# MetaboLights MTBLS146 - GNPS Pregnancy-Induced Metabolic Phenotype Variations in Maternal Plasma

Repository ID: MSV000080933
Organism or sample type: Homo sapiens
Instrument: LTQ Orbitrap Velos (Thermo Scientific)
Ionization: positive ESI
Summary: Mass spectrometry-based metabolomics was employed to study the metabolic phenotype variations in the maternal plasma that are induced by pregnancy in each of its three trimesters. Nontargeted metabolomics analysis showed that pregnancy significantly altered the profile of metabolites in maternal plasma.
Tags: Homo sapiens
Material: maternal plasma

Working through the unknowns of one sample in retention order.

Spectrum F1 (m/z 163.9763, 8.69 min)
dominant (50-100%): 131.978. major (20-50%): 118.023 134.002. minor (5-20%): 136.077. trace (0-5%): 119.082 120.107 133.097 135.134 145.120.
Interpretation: Likely inorganic or metal-containing ion. A better scan would help confirm this.

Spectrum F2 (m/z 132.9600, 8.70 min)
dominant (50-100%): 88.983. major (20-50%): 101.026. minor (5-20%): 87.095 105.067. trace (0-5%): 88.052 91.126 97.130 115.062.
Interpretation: Likely inorganic or metal-containing ion. A better scan would help confirm this.

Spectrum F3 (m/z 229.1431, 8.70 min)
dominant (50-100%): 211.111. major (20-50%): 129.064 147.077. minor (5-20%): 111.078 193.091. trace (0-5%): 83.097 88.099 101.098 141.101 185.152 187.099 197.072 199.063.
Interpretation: Best ion formula, uncertain: C12H21O4+. A better scan would help confirm this. Some main peaks are unassigned, so the spectrum may be mixed.

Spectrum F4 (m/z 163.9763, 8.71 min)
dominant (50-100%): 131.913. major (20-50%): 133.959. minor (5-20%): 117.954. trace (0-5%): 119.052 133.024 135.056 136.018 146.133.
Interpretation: Likely inorganic or metal-containing ion. A better scan would help confirm this.

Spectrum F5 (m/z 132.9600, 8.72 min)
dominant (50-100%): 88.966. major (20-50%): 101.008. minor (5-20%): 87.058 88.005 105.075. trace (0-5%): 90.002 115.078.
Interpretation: Likely inorganic or metal-containing ion. A better scan would help confirm this.

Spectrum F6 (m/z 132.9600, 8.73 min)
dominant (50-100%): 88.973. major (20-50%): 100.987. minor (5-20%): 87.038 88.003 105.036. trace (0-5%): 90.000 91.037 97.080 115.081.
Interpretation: Likely inorganic or metal-containing ion. A better scan would help confirm this.

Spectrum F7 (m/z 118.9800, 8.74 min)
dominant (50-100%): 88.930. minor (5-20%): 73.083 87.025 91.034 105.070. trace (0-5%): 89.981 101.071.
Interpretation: Likely inorganic or metal-containing ion. A better scan would help confirm this.

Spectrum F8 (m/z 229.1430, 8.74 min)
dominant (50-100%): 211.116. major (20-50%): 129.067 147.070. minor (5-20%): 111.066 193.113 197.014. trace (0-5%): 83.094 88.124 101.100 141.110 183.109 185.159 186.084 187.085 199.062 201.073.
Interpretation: Best ion formula, uncertain: C12H21O4+. A better scan would help confirm this. Some main peaks are unassigned, so the spectrum may be mixed.

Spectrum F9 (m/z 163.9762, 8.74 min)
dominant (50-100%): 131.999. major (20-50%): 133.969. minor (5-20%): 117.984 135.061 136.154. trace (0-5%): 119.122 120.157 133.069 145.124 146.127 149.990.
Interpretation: Likely inorganic or metal-containing ion. A better scan would help confirm this.

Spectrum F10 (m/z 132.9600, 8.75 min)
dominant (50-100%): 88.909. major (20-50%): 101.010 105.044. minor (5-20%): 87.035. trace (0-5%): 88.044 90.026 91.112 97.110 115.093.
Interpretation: Likely inorganic or metal-containing ion. A better scan would help confirm this.

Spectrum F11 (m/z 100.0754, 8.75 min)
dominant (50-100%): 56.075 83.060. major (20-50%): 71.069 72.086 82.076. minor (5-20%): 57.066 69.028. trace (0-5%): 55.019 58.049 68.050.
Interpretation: Best ion formula, uncertain: C5H10NO+. Some main peaks are unassigned, so the spectrum may be mixed.

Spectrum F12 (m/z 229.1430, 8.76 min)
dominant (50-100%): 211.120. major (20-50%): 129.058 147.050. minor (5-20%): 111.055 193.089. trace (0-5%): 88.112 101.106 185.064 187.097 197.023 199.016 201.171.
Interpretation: Best ion formula, uncertain: C12H21O4+. A better scan would help confirm this. Some main peaks are unassigned, so the spectrum may be mixed.

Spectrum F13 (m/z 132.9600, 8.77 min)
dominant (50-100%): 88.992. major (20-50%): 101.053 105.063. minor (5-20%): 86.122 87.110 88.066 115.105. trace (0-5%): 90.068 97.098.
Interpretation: Likely inorganic or metal-containing ion. A better scan would help confirm this.

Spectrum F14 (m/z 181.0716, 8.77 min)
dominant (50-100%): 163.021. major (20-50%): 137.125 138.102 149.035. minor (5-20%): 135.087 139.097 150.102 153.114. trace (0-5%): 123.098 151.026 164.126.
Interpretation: Composition C7H9N4O2+; not identified further. A better scan would help confirm this. Some main peaks are unassigned, so the spectrum may be mixed.

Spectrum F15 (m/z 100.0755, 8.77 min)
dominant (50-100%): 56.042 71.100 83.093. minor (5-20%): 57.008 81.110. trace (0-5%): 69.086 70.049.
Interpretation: Best ion formula, uncertain: C5H10NO+. Some main peaks are unassigned, so the spectrum may be mixed.

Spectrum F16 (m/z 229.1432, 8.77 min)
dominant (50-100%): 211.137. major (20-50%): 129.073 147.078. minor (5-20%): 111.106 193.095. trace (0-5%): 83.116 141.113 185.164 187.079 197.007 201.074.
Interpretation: Best ion formula, uncertain: C12H21O4+. A better scan would help confirm this. Some main peaks are unassigned, so the spectrum may be mixed.

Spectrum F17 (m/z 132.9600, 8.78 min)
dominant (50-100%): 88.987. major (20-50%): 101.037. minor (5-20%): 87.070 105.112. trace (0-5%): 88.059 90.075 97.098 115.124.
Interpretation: Likely inorganic or metal-containing ion. A better scan would help confirm this.

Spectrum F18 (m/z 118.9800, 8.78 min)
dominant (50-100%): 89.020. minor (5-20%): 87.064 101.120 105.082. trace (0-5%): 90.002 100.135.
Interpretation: Likely inorganic or metal-containing ion. A better scan would help confirm this.

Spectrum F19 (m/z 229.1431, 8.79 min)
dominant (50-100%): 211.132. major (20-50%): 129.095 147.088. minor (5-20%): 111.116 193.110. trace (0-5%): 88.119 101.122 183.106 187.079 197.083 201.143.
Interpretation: C12H21O4+; most likely C12H20O4 as [M+H]+. No structure assigned.
Fragment ions: 111.116 C8H15+; 211.132 C12H19O3+ loss of H2O
